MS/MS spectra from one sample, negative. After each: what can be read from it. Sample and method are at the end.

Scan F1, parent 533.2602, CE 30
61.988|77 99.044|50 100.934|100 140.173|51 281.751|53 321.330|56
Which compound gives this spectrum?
Best ion formula, uncertain: C25H41O12-. This ion alone may not settle the call. Much of the strong signal is not assigned to this ion. The spectrum may be mixed. RT = 1748 s

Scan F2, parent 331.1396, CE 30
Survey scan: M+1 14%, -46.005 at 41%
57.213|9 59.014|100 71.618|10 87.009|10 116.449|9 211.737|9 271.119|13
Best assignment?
Ion formula C15H23O8-; adduct and structure open. (p = 0.99). RT = 1732 s.
Peak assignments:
  59.014 = C2H3O2-
  87.009 = C3H3O3-
  271.119 = C13H19O6- (loss of C2H4O2)

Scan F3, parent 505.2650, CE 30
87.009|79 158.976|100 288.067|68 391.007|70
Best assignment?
Best ion formula, uncertain: C24H41O11-. This ion alone may not settle the call. Much of the strong signal is not assigned to this ion. The spectrum may be mixed. RT = 1736 s

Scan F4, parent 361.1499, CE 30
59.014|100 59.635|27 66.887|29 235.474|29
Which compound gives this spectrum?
Ion formula C16H25O9-; adduct and structure open. A better scan would help confirm this. (p = 0.95) The spectrum may be mixed. RT = 1758 s.
Peak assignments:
  59.014 = C2H3O2-

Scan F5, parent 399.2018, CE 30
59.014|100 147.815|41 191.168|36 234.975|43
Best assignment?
Best ion formula, uncertain: C20H31O8-. Much of the strong signal is not assigned to this ion. The spectrum may be mixed. RT = 1733 s

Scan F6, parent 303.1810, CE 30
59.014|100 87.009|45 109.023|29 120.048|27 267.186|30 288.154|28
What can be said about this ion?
Best ion formula, uncertain: C15H27O6-. (p = 0.59) The spectrum may be mixed. RT = 1724 s.
Peak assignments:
  59.014 = C2H3O2-
  87.009 = C3H3O3-

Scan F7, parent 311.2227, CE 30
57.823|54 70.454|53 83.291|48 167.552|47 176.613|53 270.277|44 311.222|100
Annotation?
Best ion formula, uncertain: C18H31O4-. A better scan would help confirm this. Much of the strong signal is not assigned to this ion. The spectrum may be mixed. RT = 1745 s

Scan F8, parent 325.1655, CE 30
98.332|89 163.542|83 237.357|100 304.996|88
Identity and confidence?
Best ion formula, uncertain: C17H25O6-. This ion alone may not settle the call. Much of the strong signal is not assigned to this ion. The spectrum may be mixed. RT = 1734 s

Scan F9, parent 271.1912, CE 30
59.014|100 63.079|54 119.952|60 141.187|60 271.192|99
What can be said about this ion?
Best ion formula, uncertain: C15H27O4-. The spectrum may be mixed. RT = 1760 s

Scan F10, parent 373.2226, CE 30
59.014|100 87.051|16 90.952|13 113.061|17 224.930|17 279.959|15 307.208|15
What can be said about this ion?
Best ion formula, uncertain: C19H33O7-. (p = 0.61) The spectrum may be mixed. RT = 1746 s.
Peak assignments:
  59.014 = C2H3O2-
  113.061 = C6H9O2-

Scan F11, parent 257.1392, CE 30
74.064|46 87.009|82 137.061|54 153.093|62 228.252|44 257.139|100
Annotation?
Best ion formula, uncertain: C13H21O5-. (p = 0.54) The spectrum may be mixed. RT = 1763 s.
Peak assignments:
  87.009 = C3H3O3-
  137.061 = C8H9O2-
  153.093 = C9H13O2-
  257.139 = precursor

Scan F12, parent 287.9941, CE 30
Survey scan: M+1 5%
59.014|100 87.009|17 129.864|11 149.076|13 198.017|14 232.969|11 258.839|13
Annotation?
No annotation. RT = 1767 s

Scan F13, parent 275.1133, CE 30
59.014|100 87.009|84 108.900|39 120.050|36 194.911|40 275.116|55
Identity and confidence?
Best ion formula, uncertain: C12H19O7-. (p = 0.89) The spectrum may be mixed. RT = 1721 s.
Peak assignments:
  59.014 = C2H3O2-
  87.009 = C3H3O3-
  275.116 = precursor

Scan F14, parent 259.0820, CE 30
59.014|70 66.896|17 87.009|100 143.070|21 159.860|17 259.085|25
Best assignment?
Likely formula C11H16O7 ([M-H]-, ion C11H15O7-). (p = 0.72) The spectrum may be mixed. RT = 1764 s.
Peak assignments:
  59.014 = C2H3O2-
  87.009 = C3H3O3-
  259.085 = precursor
Candidates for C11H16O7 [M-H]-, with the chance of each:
  CC(=O)C1(O)OC(C)C(O)(C(C)=O)C1(O)C(C)=O: 0.09
  CC(=O)OC1C(C)OC(O)(C(C)=O)C1(O)C(C)=O: 0.07
  CC(=O)OC1C(C)OC(O)(C(C)=O)C1OC(C)=O: 0.03
  none of these: 0.81

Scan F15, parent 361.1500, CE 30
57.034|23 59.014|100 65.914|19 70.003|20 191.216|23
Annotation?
Best ion formula, uncertain: C16H25O9-. (p = 0.85) The spectrum may be mixed. RT = 1746 s.
Peak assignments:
  57.034 = C3H5O-
  59.014 = C2H3O2-

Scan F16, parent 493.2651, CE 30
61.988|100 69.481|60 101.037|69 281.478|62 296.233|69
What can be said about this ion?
Best ion formula, uncertain: C23H41O11-. This ion alone may not settle the call. Much of the strong signal is not assigned to this ion. The spectrum may be mixed. RT = 1759 s

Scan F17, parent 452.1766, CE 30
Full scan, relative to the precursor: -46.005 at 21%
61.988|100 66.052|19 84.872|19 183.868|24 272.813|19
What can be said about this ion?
Candidate ion formulas, none certain: C18H30NO12- (score 0.13, explains 36%). RT = 1754 s

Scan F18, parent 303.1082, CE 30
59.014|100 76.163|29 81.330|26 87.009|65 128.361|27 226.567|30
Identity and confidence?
Ion formula C13H19O8-; adduct and structure open. (p = 0.98) The spectrum may be mixed. RT = 1729 s.
Peak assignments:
  59.014 = C2H3O2-
  87.009 = C3H3O3-

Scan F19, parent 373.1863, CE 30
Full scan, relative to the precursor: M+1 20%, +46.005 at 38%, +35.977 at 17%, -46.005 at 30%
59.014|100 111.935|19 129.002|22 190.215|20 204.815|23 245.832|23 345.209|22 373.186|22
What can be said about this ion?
Ion formula C18H29O8-; adduct and structure open. A better scan would help confirm this. Much of the strong signal is not assigned to this ion. RT = 1762 s

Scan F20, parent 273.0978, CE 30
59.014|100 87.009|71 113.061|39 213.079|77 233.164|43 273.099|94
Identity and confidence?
Best ion formula, uncertain: C12H17O7-. (p = 0.78) The spectrum may be mixed. RT = 1758 s.
Peak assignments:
  59.014 = C2H3O2-
  87.009 = C3H3O3-
  113.061 = C6H9O2-
  273.099 = precursor

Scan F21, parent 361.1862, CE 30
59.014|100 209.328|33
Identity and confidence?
Ion formula C17H29O8-; adduct and structure open. A better scan would help confirm this. (p = 0.93) The spectrum may be mixed. RT = 1764 s.
Peak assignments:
  59.014 = C2H3O2-

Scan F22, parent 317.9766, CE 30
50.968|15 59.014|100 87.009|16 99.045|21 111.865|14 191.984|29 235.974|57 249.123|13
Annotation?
Reads as salt cluster ion (C6H11NO8PNaK-). A better scan would help confirm this. (p = 0.81) The spectrum may be mixed. RT = 1724 s

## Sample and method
Organism or sample type: Caenorhabditis elegans
Instrument: Thermo Orbitrap ID-X Tribrid
Sample metadata: method: negative mode lipidomics, C18; time: day 1 adult; material: whole worms (day 1 adults); medium: NGM plates with OP50, 51 mM NaCl; genotype: wild type; sample source: C.Elegans tissue
Study: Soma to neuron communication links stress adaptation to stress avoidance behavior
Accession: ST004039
